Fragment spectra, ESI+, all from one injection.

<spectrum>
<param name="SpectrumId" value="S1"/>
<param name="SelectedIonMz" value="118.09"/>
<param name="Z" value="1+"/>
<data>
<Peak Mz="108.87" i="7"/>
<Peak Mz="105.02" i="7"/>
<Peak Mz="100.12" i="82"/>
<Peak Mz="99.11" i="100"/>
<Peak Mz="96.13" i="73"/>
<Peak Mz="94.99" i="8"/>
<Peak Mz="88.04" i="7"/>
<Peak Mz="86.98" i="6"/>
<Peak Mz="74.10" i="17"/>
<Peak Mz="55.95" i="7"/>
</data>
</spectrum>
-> Tentative composition C5H12NO2+. Retention time: 8.1 min. Energy setting: 35.

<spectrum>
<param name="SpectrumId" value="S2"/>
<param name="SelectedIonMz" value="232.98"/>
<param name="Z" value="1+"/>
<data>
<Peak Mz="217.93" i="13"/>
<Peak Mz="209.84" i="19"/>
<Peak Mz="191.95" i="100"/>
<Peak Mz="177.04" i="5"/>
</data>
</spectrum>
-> Reads as inorganic or metal-containing ion. Confidence 0.80. Retention time: 8.1 min. Energy setting: 35.

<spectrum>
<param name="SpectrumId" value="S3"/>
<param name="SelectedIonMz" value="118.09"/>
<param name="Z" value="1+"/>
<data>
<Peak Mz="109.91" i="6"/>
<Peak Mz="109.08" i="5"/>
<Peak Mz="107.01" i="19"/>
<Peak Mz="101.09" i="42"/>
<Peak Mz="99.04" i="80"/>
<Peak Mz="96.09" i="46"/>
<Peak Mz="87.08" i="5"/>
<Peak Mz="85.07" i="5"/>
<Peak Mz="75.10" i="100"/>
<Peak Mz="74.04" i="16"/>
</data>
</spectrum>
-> Tentative composition C5H12NO2+. Retention time: 8.2 min. Energy setting: 35.

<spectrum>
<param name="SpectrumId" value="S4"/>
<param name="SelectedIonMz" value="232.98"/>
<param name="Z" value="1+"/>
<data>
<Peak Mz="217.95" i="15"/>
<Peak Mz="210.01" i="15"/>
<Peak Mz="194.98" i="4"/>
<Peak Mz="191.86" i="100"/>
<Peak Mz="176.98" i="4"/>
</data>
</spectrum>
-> Reads as inorganic or metal-containing ion. Confidence 0.80. Retention time: 8.2 min. Energy setting: 35.

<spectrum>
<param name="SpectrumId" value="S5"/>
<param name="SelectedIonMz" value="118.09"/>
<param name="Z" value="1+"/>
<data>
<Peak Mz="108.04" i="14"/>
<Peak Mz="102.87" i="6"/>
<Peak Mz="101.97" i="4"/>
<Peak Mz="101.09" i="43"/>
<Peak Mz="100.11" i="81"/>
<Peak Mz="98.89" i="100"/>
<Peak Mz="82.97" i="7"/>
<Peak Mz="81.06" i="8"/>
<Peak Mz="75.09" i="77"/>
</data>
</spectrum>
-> Tentative composition C5H12NO2+. Retention time: 8.2 min. Energy setting: 35.

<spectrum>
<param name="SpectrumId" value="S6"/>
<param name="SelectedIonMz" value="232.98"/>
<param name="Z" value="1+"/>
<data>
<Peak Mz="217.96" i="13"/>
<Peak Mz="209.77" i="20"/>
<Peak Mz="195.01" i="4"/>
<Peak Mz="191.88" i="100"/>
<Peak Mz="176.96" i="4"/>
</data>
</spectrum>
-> Reads as inorganic or metal-containing ion. Confidence 0.65. Retention time: 8.2 min. Energy setting: 35.

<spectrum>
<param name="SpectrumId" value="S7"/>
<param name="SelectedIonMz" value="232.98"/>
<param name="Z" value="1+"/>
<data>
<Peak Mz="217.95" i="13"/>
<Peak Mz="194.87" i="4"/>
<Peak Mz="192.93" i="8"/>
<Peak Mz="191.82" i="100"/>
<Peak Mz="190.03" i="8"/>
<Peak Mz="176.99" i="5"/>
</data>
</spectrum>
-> Reads as inorganic or metal-containing ion. A better scan would help confirm this. Confidence 0.78. Retention time: 8.2 min. Energy setting: 35.

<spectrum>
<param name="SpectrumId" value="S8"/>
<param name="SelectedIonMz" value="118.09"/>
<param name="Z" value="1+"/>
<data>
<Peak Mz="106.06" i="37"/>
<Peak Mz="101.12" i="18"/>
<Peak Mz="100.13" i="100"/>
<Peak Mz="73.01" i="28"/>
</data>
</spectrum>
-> Tentative composition C5H12NO2+. Retention time: 8.3 min. Energy setting: 35.

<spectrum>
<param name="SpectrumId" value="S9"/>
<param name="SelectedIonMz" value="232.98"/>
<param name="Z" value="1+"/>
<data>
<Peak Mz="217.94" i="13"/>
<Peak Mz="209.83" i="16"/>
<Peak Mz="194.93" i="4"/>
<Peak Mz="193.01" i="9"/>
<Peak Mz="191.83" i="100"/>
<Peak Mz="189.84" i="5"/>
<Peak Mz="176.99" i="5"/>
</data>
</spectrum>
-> Reads as inorganic or metal-containing ion. A better scan would help confirm this. Confidence 0.78. Retention time: 8.3 min. Energy setting: 35.

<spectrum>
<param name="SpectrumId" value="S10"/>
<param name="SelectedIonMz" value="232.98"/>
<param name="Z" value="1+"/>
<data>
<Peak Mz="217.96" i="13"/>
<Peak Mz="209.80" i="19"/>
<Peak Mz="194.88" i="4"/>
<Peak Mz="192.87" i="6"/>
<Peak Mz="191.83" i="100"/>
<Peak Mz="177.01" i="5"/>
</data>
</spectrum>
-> Reads as inorganic or metal-containing ion. Confidence 0.80. Retention time: 8.4 min. Energy setting: 35.

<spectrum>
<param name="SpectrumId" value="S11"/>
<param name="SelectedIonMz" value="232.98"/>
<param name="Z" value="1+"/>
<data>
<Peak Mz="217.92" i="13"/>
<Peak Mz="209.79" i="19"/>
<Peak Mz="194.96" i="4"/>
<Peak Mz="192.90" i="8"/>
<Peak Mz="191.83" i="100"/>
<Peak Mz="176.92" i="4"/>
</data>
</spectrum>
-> Reads as inorganic or metal-containing ion. A better scan would help confirm this. Confidence 0.78. Retention time: 8.4 min. Energy setting: 35.

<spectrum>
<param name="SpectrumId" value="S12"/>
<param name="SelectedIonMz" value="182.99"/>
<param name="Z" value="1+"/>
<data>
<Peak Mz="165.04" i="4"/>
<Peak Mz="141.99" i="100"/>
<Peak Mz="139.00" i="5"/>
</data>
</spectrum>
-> Reads as inorganic or metal-containing ion. A better scan would help confirm this. Confidence 0.78. Retention time: 8.4 min. Energy setting: 35.

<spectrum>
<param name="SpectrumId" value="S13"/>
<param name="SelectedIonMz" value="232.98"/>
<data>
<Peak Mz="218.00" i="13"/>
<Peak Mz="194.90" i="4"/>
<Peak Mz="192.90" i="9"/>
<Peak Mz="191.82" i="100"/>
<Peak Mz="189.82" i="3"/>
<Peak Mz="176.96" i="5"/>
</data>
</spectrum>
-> Reads as inorganic or metal-containing ion. Confidence 0.65. Retention time: 8.5 min. Energy setting: 35.

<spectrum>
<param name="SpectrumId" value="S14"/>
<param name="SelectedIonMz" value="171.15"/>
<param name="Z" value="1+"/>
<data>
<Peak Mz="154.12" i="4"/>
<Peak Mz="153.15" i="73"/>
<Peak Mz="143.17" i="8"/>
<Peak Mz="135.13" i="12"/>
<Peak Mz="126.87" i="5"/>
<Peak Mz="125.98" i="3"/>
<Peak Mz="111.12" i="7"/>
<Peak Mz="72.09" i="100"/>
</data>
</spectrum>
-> Tentative composition C9H19N2O+. A better scan would help confirm this. Confidence 0.83. Retention time: 8.5 min. Energy setting: 35.

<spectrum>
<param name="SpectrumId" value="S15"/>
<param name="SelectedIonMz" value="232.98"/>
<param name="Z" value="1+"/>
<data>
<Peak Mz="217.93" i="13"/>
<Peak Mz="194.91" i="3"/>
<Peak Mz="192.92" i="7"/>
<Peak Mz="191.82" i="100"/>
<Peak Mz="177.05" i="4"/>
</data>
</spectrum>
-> Reads as inorganic or metal-containing ion. Confidence 0.80. Retention time: 8.5 min. Energy setting: 35.

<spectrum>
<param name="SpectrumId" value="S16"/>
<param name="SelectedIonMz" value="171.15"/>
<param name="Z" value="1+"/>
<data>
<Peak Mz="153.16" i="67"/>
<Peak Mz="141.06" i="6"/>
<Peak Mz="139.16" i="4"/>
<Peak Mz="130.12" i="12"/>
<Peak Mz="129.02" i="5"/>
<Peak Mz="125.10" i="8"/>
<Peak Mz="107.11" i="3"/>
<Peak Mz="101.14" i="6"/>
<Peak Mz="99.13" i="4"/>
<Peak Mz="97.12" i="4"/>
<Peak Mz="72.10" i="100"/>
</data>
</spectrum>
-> Tentative composition C9H19N2O+. A better scan would help confirm this. Retention time: 8.5 min. Energy setting: 35.

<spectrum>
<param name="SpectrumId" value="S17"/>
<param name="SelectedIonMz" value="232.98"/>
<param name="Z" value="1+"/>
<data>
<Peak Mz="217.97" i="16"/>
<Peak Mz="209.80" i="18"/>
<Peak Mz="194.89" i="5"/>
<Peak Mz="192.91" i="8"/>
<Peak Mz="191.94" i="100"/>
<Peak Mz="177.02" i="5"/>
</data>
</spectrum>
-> Reads as inorganic or metal-containing ion. A better scan would help confirm this. Confidence 0.78. Retention time: 8.5 min. Energy setting: 35.

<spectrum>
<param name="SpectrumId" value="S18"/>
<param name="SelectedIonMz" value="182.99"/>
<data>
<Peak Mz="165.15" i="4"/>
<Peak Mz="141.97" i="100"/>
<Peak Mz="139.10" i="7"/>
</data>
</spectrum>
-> Reads as inorganic or metal-containing ion. A better scan would help confirm this. Confidence 0.78. Retention time: 8.6 min. Energy setting: 35.

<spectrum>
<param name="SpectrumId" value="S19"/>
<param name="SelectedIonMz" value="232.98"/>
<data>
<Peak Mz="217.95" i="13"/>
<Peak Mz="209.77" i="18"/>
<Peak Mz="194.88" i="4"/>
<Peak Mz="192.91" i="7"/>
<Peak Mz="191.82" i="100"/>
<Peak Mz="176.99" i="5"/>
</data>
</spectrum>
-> Reads as inorganic or metal-containing ion. A better scan would help confirm this. Confidence 0.78. Retention time: 8.6 min. Energy setting: 35.

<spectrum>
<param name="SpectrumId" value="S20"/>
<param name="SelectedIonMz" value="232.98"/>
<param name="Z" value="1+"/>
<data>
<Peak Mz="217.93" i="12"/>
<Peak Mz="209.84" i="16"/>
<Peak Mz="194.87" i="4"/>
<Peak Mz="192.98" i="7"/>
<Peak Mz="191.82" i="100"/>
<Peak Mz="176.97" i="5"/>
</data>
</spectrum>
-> Reads as inorganic or metal-containing ion. A better scan would help confirm this. Confidence 0.78. Retention time: 8.6 min. Energy setting: 35.

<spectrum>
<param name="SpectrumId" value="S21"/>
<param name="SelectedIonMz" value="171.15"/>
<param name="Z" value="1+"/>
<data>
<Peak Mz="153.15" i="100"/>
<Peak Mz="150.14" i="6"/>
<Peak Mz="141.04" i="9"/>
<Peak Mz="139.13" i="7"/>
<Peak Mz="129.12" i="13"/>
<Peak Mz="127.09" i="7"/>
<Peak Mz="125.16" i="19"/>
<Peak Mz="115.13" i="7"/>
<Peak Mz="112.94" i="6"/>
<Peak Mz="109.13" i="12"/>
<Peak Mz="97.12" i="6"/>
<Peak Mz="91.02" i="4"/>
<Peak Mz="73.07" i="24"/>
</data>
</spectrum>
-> Tentative composition C9H19N2O+. A better scan would help confirm this. Retention time: 8.6 min. Energy setting: 35.

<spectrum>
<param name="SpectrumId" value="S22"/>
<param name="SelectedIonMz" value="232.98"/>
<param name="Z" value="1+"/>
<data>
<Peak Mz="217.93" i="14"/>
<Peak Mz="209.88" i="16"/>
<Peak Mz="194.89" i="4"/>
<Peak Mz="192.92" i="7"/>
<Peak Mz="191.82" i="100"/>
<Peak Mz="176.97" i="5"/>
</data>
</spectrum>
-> Reads as inorganic or metal-containing ion. Confidence 0.65. Retention time: 8.7 min. Energy setting: 35.

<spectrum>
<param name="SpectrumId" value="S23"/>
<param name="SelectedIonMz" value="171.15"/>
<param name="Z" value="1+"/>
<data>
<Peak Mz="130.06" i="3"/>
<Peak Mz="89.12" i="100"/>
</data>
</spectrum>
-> Tentative composition C9H19N2O+. A better scan would help confirm this. Retention time: 8.7 min. Energy setting: 35.

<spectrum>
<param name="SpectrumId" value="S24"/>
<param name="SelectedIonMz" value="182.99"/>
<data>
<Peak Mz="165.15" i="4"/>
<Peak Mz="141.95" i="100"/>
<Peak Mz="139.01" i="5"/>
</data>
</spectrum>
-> Reads as inorganic or metal-containing ion. Confidence 0.65. Retention time: 8.7 min. Energy setting: 35.

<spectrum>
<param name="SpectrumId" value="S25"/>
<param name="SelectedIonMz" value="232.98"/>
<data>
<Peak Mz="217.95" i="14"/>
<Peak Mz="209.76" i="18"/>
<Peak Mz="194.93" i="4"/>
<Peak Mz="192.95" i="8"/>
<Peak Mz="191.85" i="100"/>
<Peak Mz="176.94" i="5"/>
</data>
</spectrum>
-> Reads as inorganic or metal-containing ion. Confidence 0.80. Retention time: 8.7 min. Energy setting: 35.

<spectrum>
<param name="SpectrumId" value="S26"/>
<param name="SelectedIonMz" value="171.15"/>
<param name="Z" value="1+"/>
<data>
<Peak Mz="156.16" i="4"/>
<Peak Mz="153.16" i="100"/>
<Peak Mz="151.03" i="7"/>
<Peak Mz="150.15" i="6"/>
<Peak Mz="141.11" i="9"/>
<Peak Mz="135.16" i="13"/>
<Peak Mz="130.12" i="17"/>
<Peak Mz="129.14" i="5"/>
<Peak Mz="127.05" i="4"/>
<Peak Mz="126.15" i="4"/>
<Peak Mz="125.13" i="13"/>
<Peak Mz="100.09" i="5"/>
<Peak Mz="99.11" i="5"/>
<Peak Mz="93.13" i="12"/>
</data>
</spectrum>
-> Ion formula C9H19N2O+; adduct and structure open. A better scan would help confirm this. Retention time: 8.7 min. Energy setting: 35.

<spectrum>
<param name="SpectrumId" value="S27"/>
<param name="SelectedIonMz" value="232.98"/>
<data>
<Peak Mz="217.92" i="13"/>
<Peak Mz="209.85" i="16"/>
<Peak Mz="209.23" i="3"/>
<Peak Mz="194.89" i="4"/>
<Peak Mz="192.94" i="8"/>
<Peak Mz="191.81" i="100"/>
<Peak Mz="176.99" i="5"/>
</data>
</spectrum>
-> Reads as inorganic or metal-containing ion. A better scan would help confirm this. Confidence 0.78. Retention time: 8.8 min. Energy setting: 35.

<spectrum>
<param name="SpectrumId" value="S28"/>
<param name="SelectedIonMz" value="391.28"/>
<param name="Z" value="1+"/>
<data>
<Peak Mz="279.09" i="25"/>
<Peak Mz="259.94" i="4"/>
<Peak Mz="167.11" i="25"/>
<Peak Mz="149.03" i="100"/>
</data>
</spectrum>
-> Tentative composition C24H39O4+. A better scan would help confirm this. Retention time: 8.8 min. Energy setting: 35.

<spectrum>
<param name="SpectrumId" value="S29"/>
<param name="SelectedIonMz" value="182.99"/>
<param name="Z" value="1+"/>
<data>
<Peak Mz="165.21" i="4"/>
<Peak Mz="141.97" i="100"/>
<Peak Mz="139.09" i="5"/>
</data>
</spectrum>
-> Reads as inorganic or metal-containing ion. Confidence 0.65. Retention time: 8.8 min. Energy setting: 35.

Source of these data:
Listed for the study as a whole: Physcomitrium patens, blank sample
Mass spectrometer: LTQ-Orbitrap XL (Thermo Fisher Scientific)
Sample metadata: treatment: control; tissue: gametophore; organism: Physcomitrium patens; strain: Gransden
Dataset: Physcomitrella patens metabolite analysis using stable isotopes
